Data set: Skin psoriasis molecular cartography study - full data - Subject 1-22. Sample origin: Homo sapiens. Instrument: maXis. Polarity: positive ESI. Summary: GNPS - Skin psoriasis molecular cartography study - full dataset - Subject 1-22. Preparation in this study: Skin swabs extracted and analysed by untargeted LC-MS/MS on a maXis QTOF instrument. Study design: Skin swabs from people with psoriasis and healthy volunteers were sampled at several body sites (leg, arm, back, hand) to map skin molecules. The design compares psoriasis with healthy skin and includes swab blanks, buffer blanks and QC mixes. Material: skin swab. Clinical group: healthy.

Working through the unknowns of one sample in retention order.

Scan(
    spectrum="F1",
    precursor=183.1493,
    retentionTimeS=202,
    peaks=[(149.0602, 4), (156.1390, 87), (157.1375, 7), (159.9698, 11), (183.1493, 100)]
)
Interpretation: C10H19N2O+; most likely C10H18N2O as [M+H]+. No structure assigned. This scan alone may not settle the call.
Assigned peaks: 156.1390 C9H18NO+ (loss of HCN); 183.1493 precursor

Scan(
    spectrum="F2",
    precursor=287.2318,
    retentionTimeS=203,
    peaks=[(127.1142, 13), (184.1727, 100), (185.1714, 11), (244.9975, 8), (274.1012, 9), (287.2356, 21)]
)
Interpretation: Tentative composition C15H31N2O3+. This scan alone may not settle the call. Much of the strong signal is not assigned to this ion.

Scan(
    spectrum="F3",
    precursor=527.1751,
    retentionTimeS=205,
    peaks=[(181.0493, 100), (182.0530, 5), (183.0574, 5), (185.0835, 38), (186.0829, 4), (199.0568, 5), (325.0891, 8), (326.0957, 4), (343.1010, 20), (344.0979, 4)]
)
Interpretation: C24H31O13+; most likely C24H30O13 as [M+H]+. No structure assigned. This scan alone may not settle the call.
Structure candidates for C24H30O13 [M+H]+, most likely first: COc1cc(C(=O)OCC2OC(Oc3cc(OC)c(OC)c(OC)c3)C(O)C(O)C2O)cc(OC)c1O, p=11%; COc1cc(OC)c(OC2OC(COC(=O)c3cc(OC)c(O)c(OC)c3)C(O)C(O)C2O)c(OC)c1 (in silico), p=10%; not listed, p=79%
Assigned peaks: 181.0493 C9H9O4+; 325.0891 C15H17O8+; 343.1010 C15H19O9+

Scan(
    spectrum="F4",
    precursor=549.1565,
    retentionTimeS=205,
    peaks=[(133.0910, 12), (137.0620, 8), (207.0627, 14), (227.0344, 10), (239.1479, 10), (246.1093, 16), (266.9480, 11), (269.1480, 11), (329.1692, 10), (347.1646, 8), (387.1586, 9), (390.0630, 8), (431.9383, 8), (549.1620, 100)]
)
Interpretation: Tentative composition C24H30NaO13+. This scan alone may not settle the call.

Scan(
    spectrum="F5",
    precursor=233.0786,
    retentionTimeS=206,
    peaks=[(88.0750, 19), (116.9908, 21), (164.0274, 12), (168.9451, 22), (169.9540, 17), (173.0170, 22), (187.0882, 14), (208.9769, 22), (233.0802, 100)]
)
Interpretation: The ion is C11H14NaO4+. This scan alone may not settle the call. Much of the strong signal is not assigned to this ion.

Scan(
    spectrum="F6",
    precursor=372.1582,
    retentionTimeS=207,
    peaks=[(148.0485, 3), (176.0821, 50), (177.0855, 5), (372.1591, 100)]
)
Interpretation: Likely Trazodone, O=c1n(CCCN2CCN(c3cccc(Cl)c3)CC2)nc2ccccn12 (C19H22ClN5O, [M+H]+). Likely class: Diazinanes. This scan alone may not settle the call.
Structure candidates for C19H22ClN5O [M+H]+, most likely first: Trazodone, O=c1n(CCCN2CCN(c3cccc(Cl)c3)CC2)nc2ccccn12, p=89%; not listed, p=11%

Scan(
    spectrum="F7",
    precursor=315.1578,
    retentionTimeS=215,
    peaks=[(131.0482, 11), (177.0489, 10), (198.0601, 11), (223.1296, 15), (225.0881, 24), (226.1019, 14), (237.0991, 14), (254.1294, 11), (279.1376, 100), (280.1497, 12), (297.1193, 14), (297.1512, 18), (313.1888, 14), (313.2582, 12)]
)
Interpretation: C19H23O4+; most likely C19H22O4 as [M+H]+. No structure assigned.

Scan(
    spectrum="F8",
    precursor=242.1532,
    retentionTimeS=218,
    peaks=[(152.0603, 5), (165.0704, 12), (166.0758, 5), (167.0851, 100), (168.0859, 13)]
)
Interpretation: Tentative composition C16H20NO+. This scan alone may not settle the call.
Assigned peaks: 165.0704 C13H9+ (loss of C3H11NO); 167.0851 C13H11+ (loss of C3H9NO)

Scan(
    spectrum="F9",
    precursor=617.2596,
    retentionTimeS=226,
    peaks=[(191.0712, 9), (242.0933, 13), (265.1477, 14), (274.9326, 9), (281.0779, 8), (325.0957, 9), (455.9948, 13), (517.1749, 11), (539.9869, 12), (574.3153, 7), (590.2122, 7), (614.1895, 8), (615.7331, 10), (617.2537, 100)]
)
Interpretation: Tentative composition C30H42NaO12+. This scan alone may not settle the call.

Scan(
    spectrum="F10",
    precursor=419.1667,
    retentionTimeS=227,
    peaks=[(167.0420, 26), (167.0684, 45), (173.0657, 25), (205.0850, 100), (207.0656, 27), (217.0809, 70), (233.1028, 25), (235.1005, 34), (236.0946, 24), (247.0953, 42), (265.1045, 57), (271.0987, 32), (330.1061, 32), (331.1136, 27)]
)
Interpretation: The ion is C22H27O8+. This scan alone may not settle the call. Much of the strong signal is not assigned to this ion.

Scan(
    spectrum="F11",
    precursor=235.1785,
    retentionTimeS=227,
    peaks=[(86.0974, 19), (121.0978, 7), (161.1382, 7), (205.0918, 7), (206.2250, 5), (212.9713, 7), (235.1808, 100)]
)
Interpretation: The ion is C14H23N2O+. This scan alone may not settle the call.

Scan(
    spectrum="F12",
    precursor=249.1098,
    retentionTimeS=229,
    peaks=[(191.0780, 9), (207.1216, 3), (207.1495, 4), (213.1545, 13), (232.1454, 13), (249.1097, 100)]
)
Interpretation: Tentative composition C12H18NaO4+. This scan alone may not settle the call.

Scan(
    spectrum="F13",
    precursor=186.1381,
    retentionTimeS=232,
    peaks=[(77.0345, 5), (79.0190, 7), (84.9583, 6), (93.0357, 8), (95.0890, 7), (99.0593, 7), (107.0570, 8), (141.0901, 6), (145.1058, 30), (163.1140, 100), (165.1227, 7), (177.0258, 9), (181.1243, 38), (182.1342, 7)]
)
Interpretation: Unassigned.

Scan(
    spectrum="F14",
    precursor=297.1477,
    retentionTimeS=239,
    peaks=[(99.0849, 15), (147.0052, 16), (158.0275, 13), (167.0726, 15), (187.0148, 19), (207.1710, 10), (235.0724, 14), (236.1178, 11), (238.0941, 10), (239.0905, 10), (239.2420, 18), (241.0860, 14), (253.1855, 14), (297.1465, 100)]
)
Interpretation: Tentative composition C19H21O3+. This scan alone may not settle the call.

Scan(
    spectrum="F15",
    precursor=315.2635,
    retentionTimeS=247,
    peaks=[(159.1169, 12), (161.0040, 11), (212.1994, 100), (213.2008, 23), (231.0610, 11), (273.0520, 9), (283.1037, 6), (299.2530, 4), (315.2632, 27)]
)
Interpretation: Tentative composition C17H35N2O3+. This scan alone may not settle the call.
Structure candidates, most likely first: 2-[3-(decanoylamino)propyl-dimethylazaniumyl]acetate, CCCCCCCCCC(=O)NCCC[N+](C)(C)CC(=O)[O-] as [M+H]+, p=30%; carboxymethyl-[3-(decanoylamino)propyl]-dimethylazanium, CCCCCCCCCC(=O)NCCC[N+](C)(C)CC(=O)O as [M]+, p=9%; not listed, p=61%
Assigned peaks: 159.1169 C12H15+; 212.1994 C13H26NO+; 315.2632 precursor
